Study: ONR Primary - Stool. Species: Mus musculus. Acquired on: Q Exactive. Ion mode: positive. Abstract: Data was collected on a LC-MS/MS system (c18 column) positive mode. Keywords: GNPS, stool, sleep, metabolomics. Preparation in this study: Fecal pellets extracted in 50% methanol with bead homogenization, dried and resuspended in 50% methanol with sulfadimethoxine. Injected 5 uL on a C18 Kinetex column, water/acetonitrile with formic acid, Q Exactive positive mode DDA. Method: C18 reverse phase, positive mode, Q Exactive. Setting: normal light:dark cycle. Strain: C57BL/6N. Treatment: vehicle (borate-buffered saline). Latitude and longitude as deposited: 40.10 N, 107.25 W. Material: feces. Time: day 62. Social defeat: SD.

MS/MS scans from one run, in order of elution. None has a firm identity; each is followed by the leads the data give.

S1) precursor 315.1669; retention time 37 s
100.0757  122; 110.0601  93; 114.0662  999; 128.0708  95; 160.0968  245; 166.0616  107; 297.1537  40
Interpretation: Likely formula C13H22N4O5 ([M+H]+, ion C13H23N4O5+). A better scan would help confirm this. (p = 0.77).
Peaks:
  166.0616 C7H8N3O2+
  160.0968 C7H14NO3+
  128.0708 C6H10NO2+
  114.0662 C4H8N3O+
  110.0601 C6H8NO+
  100.0757 C5H10NO+

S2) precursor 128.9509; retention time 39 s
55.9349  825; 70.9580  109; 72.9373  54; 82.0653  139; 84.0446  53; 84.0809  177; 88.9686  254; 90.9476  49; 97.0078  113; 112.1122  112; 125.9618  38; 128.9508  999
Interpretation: Reads as inorganic or metal-containing ion. (p = 0.80)

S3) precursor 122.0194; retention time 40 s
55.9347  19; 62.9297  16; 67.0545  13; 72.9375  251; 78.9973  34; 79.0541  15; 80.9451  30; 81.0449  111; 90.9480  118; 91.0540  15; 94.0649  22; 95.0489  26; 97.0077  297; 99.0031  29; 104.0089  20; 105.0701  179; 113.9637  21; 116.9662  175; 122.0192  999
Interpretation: Unassigned.

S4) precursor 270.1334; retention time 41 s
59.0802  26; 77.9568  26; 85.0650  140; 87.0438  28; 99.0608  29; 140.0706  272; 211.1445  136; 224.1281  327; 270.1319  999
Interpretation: Losses from the precursor: CH2O2 to 224.1281. Candidate ion formulas, none certain: C13H20NO5+ 0.88. The first would be C13H19NO5 as [M+H]+. If C13H20NO5+: fragments: 224.1281 C12H18NO3+, 140.0706 C7H10NO2+, 87.0438 C4H7O2+, 85.0650 C5H9O+.

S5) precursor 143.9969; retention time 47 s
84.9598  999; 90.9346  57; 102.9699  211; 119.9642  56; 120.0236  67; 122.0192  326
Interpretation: Reads as inorganic or metal-containing ion. A better scan would help confirm this. (p = 0.78)

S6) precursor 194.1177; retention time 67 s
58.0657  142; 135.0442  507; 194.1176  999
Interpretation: Likely formula C11H15NO2 ([M+H]+, ion C11H16NO2+). (p = 0.90).
Ranked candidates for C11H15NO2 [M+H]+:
  1,3-Benzodioxolylbutanamine, CCC(N)Cc1ccc2c(c1)OCO2 (0.24)
  3-[[ethyl(methyl)amino]methyl]benzoic acid, CCN(C)Cc1cccc(C(=O)O)c1 (0.05)
  CNC(C)Cc1cccc(C(=O)O)c1 (in silico) (0.03)
  other (0.68)
Peaks:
  194.1176 C11H16NO2+ (precursor)
  135.0442 C8H7O2+ (C3H9N lost)
  58.0657 C3H8N+

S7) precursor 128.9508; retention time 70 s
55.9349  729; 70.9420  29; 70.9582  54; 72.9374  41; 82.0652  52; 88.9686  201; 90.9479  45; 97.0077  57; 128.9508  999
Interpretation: Reads as inorganic or metal-containing ion. (p = 0.80)

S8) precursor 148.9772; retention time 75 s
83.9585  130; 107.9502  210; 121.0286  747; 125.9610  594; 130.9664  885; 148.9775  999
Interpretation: Reads as inorganic or metal-containing ion. (p = 0.65)

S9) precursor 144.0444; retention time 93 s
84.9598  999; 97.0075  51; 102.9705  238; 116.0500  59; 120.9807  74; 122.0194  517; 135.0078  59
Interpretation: Tentative composition C9H6NO+. A better scan would help confirm this. Some main peaks are unassigned, so the spectrum may be mixed.

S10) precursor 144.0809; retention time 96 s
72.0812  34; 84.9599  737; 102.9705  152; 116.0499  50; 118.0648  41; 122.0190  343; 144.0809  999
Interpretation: Tentative composition C10H10N+. Some main peaks are unassigned, so the spectrum may be mixed.

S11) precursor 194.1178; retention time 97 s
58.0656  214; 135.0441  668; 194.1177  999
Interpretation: Likely formula C11H15NO2 ([M+H]+, ion C11H16NO2+). (p = 0.90).
Ranked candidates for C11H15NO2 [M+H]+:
  1,3-Benzodioxolylbutanamine, CCC(N)Cc1ccc2c(c1)OCO2 (0.23)
  3-[[ethyl(methyl)amino]methyl]benzoic acid, CCN(C)Cc1cccc(C(=O)O)c1 (0.05)
  other (0.72)
Peaks:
  194.1177 C11H16NO2+ (precursor)
  135.0441 C8H7O2+ (C3H9N lost)
  58.0656 C3H8N+

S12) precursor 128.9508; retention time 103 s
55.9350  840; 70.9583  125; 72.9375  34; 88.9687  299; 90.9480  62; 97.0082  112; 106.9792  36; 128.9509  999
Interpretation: Reads as inorganic or metal-containing ion. (p = 0.80)

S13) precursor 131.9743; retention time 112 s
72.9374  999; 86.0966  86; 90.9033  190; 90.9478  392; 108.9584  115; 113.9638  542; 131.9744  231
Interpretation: Reads as inorganic or metal-containing ion. (p = 0.80)

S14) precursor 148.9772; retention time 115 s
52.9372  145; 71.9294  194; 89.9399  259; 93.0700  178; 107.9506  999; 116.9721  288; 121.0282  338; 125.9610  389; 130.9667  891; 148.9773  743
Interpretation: Reads as inorganic or metal-containing ion. (p = 0.80)

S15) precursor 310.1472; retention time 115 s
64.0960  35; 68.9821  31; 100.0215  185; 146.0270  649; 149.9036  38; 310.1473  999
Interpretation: Tentative composition C16H24NO3S+. (p = 0.75).
Peaks:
  310.1473 C16H24NO3S+ (precursor)
  146.0270 C5H8NO2S+
  100.0215 C4H6NS+

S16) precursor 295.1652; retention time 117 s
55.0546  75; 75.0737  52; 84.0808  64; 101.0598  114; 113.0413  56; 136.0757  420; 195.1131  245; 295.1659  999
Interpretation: [M+H]+ of C15H22N2O4; probably H-Tyr-Leu-OH, CC(C)CC(NC(=O)C(N)Cc1ccc(O)cc1)C(=O)O or a near isomer. Class: Carboxylic acids and derivatives. (p = 0.82).
Ranked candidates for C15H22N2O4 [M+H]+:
  H-Tyr-Ile-OH, CCC(C)C(NC(=O)C(N)Cc1ccc(O)cc1)C(=O)O (0.15)
  H-Tyr-Leu-OH, CC(C)CC(NC(=O)C(N)Cc1ccc(O)cc1)C(=O)O (0.09)
  other (0.76)
Peaks:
  295.1659 C15H23N2O4+ (precursor)
  195.1131 C10H15N2O2+
  136.0757 C8H10NO+
  101.0598 C5H9O2+
  84.0808 C5H10N+
  55.0546 C4H7+

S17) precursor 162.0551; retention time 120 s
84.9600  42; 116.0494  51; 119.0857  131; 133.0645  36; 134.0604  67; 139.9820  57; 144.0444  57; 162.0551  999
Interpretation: Likely formula C9H7NO2 ([M+H]+, ion C9H8NO2+).

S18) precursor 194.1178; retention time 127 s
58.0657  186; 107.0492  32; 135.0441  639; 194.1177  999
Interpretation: [M]+ of C11H16NO2; best candidate, uncertain: (4-carboxyphenyl)methyl-trimethylazanium, C[N+](C)(C)Cc1ccc(C(=O)O)cc1. (p = 0.58).
Ranked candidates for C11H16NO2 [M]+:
  (4-carboxyphenyl)methyl-trimethylazanium, C[N+](C)(C)Cc1ccc(C(=O)O)cc1 (0.58)
  (3-carboxyphenyl)methyl-trimethylazanium, C[N+](C)(C)Cc1cccc(C(=O)O)c1 (0.06)
  other (0.36)
Peaks:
  194.1177 C11H16NO2+ (precursor)
  135.0441 C8H7O2+ (C3H9N lost)
  107.0492 C7H7O+ (C4H9NO lost)
  58.0657 C3H8N+

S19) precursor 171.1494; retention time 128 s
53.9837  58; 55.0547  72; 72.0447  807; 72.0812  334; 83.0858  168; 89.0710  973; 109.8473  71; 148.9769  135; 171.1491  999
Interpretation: Likely formula C9H18N2O ([M+H]+, ion C9H19N2O+). (p = 0.89).
Ranked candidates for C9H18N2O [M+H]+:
  3-Cyclohexyl-1,1-dimethylurea, CN(C)C(=O)NC1CCCCC1 (0.27)
  other (0.73)
Peaks:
  171.1491 C9H19N2O+ (precursor)
  89.0710 C3H9N2O+ (C6H10 lost)
  83.0858 C6H11+ (C3H8N2O lost)
  72.0812 C4H10N+ (C5H9NO lost)
  72.0447 C3H6NO+ (C6H13N lost)
  55.0547 C4H7+

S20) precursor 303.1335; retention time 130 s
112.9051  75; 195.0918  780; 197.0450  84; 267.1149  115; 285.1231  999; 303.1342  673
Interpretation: [M+H]+ of C16H18N2O4; best candidate, uncertain: Aspergillspin B, OCC(O)C(O)CC(O)c1nccc2c1[nH]c1ccccc12. (p = 0.53).
Ranked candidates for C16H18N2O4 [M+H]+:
  Aspergillspin B, OCC(O)C(O)CC(O)c1nccc2c1[nH]c1ccccc12 (0.53)
  other (0.47)
Peaks:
  303.1342 C16H19N2O4+ (precursor)
  285.1231 C16H17N2O3+ (H2O lost)
  195.0918 C13H11N2+

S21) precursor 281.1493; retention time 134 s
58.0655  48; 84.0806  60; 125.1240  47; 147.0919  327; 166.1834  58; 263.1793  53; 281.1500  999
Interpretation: Tentative composition C14H21N2O4+. A better scan would help confirm this. (p = 0.74).
Peaks:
  281.1500 C14H21N2O4+ (precursor)
  147.0919 C9H11N2+
  84.0806 C5H10N+
  58.0655 C3H8N+

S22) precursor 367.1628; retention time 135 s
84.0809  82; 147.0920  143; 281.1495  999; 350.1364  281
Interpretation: Losses from the precursor: NH3 to 350.1364. Candidate ion formulas, none certain: C19H24N2NaO4+ 0.71; C16H28KN2O5+ 0.14; C14H28N2O7P+ 0.10. The first would be C19H24N2O4 as [M+Na]+. If C19H24N2NaO4+: peaks explained: 350.1364 C19H21NNaO4+, 281.1495 C14H21N2O4+, 147.0920 C9H11N2+, 84.0809 C5H10N+.
